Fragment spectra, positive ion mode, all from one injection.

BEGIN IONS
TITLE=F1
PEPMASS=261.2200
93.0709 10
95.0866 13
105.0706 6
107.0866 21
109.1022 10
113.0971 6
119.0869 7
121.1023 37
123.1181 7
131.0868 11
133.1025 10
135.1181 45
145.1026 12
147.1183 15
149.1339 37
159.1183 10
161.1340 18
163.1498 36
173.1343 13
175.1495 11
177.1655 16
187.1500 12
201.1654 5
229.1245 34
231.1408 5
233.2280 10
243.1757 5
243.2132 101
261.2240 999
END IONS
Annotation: By mass alone: 123.1181 C9H15+, 113.0971 C7H13O+, 109.1022 C8H13+, 95.0866 C7H11+. Formula: undetermined. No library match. Retention 9.0 min.

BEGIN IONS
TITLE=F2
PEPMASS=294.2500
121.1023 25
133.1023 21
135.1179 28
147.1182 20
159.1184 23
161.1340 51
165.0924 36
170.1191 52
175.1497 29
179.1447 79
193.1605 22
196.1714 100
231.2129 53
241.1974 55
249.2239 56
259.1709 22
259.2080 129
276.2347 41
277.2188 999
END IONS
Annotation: Formula: undetermined. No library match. Retention 9.5 min.

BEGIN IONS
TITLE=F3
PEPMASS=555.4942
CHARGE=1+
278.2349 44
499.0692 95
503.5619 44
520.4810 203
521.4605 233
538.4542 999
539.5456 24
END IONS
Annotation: Tentative formulas, best first: C36H63N2O2+, score 0.30. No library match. Retention 10.3 min.

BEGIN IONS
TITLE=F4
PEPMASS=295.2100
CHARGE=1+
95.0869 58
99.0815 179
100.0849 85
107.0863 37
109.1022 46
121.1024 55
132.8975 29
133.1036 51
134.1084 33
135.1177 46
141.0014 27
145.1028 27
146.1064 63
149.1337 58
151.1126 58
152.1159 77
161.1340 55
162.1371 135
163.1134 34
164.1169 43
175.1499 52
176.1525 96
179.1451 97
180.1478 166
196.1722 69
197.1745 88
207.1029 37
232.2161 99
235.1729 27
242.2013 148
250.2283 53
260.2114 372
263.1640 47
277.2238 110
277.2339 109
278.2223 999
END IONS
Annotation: By mass alone: 161.1340 C12H17+, 149.1337 C11H17+, 121.1024 C9H13+, 99.0815 C6H11O+, 95.0869 C7H11+. Formula: undetermined. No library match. Retention 10.5 min.

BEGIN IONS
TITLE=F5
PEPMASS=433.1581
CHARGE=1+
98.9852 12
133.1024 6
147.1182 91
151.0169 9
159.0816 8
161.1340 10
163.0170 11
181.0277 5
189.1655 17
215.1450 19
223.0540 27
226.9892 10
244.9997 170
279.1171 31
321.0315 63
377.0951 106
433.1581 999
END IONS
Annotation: Precursor loses C4H8 to 377.0951. By mass alone: 161.1340 C12H17+, 147.1182 C11H15+. Tentative formulas, best first: C19H31O7P2+, score 0.44; C24H27NaO4P+, score 0.13. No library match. Retention 10.1 min.

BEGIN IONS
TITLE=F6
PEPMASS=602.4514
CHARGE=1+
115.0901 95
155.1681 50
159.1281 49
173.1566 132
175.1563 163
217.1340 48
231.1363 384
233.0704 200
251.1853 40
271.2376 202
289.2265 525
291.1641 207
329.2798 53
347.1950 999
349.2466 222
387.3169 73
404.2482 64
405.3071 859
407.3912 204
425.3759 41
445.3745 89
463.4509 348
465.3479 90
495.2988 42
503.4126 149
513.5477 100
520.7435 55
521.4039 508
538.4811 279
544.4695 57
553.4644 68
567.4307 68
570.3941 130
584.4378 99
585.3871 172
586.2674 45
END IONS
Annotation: Ion formula probably C29H64NO11+. This scan alone may not settle the call. Retention 10.0 min.

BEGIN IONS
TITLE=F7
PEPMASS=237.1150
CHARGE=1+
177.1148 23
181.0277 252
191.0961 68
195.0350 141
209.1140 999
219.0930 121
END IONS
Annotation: Composition C13H17O4+; not identified further. This scan alone may not settle the call. Much of the strong signal is not assigned to this ion. Retention 9.8 min.

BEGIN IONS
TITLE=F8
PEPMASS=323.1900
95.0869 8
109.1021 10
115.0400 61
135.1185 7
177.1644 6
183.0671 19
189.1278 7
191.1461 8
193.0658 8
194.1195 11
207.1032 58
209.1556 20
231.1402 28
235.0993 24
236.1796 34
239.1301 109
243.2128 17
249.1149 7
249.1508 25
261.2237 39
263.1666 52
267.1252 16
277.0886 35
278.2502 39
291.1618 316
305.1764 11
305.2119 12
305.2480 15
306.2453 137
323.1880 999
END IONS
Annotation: Likely formula C18H26O5 ([M+H]+, ion C18H27O5+). Retention 9.9 min.
Assigned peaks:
115.0400 C5H7O3+
183.0671 C9H11O4+ loss of C9H16O
207.1032 C12H15O3+ loss of C6H12O2
209.1556 C13H21O2+ loss of C5H6O3
231.1402 C15H19O2+ loss of C3H8O3
235.0993 C13H15O4+ loss of C5H12O
236.1796 C15H24O2+•
239.1301 C13H19O4+ loss of C5H8O
249.1508 C15H21O3+ loss of C3H6O2
263.1666 C16H23O3+ loss of C2H4O2
267.1252 C14H19O5+ loss of C4H8
291.1618 C17H23O4+ loss of CH4O
323.1880 C18H27O5+ (precursor)

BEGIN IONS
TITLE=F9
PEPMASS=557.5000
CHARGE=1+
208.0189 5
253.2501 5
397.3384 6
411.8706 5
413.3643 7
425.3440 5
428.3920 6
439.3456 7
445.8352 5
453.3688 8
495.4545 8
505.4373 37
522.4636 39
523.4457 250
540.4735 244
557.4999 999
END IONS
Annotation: Precursor loses NH3 to 540.4735, H2O + NH3 to 522.4636. Formula: undetermined. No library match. Retention 10.1 min.

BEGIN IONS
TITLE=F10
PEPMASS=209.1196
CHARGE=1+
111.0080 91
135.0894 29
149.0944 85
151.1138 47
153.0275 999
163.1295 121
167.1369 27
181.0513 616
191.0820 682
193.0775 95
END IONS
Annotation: Composition C12H17O3+; not identified further. May be an in-source fragment. Much of the strong signal is not assigned to this ion. Retention 9.8 min.

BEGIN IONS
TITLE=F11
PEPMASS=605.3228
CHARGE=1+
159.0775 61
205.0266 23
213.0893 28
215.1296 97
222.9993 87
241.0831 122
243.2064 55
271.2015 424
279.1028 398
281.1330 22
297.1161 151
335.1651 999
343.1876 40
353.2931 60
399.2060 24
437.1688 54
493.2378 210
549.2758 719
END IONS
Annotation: Composition C33H51O6P2+; not identified further. This scan alone may not settle the call. Retention 9.4 min.

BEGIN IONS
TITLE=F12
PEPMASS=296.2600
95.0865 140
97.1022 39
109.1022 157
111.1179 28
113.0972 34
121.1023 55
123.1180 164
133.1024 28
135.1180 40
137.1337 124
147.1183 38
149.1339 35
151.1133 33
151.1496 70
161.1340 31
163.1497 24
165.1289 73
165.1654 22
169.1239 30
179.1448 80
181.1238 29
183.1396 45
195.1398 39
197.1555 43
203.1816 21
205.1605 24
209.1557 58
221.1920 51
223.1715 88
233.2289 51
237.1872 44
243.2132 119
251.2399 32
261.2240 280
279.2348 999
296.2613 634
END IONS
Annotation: Composition C18H34NO2+; not identified further. This scan alone may not settle the call. Retention 10.5 min.
Assigned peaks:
95.0865 C7H11+
109.1022 C8H13+ loss of C10H21NO2
121.1023 C9H13+ loss of C9H21NO2
123.1180 C9H15+ loss of C9H19NO2
135.1180 C10H15+ loss of C8H19NO2
137.1337 C10H17+ loss of C8H17NO2
151.1496 C11H19+ loss of C7H15NO2
165.1289 C11H17O+ loss of C7H17NO
179.1448 C12H19O+ loss of C6H15NO
183.1396 C11H19O2+ loss of C7H15N
197.1555 C12H21O2+ loss of C6H13N
209.1557 C13H21O2+ loss of C5H13N
221.1920 C15H25O+ loss of C3H9NO
223.1715 C14H23O2+ loss of C4H11N
233.2289 C17H29+ loss of CH5NO2
237.1872 C15H25O2+ loss of C3H9N
243.2132 C18H27+ loss of 2 H2O + NH3
261.2240 C18H29O+ loss of H2O + NH3
279.2348 C18H31O2+ loss of NH3
296.2613 C18H34NO2+ (precursor)

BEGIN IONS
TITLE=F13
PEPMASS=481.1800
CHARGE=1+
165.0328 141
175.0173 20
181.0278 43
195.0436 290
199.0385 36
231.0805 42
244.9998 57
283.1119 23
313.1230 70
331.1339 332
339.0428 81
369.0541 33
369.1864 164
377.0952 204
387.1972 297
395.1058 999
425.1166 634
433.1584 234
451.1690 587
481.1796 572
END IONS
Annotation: Precursor loses CH2O to 451.1690, C4H8 to 425.1166. Tentative formulas, best first: C20H35O9P2+, score 0.27. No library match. Retention 10.6 min.

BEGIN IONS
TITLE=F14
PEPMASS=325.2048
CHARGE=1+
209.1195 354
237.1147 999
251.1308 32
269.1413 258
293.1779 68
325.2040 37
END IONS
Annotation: Likely formula C18H28O5 ([M+H]+, ion C18H29O5+). Retention 9.7 min.
Assigned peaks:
209.1195 C12H17O3+ loss of C6H12O2
237.1147 C13H17O4+ loss of C5H12O
269.1413 C14H21O5+ loss of C4H8
293.1779 C17H25O4+ loss of CH4O
325.2040 C18H29O5+ (precursor)

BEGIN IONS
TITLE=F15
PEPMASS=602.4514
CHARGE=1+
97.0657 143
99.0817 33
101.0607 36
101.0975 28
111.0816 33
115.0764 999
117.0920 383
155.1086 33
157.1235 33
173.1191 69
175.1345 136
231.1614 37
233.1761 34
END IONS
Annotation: Likely formula C29H60O11 ([M+NH4]+, ion C29H64NO11+). Retention 9.9 min.
Assigned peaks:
97.0657 C6H9O+
115.0764 C6H11O2+
117.0920 C6H13O2+
173.1191 C9H17O3+
175.1345 C9H19O3+
Ranked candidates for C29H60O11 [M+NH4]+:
CC(O)COC(C)COC(C)COC(C)COC(C)COC(C)COC(C)COC(C)COC(C)COCCO (in silico) (6%)
CC(CO)OCC(C)OCC(C)OCC(C)OCC(C)OCC(C)OCC(C)OCC(C)OCC(C)OCCO (in silico) (5%)
CCOCC(O)COC(C)COC(C)COC(C)COC(C)COC(C)COC(C)COC(C)COC(C)CO (4%)
CC(O)COC(C)COC(C)COC(C)COC(C)COC(C)COC(C)COC(C)COC(C)COC(C)O (in silico) (3%)
none of these (82%)

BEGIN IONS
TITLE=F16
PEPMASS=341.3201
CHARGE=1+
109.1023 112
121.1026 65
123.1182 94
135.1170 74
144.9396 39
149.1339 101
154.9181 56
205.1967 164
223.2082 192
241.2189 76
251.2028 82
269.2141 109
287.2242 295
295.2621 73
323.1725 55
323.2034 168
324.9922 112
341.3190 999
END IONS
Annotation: By mass alone: 149.1339 C11H17+, 123.1182 C9H15+, 121.1026 C9H13+, 109.1023 C8H13+. Formula: undetermined. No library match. Retention 9.5 min.

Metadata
Source: Mus musculus
Instrument: LTQ Orbitrap Velos
Preparation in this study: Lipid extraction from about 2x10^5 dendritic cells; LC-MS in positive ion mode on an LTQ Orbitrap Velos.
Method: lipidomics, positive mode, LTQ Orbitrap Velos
Treatment: mock inoculum
Time: 12 h
Material: dendritic cells
Dataset: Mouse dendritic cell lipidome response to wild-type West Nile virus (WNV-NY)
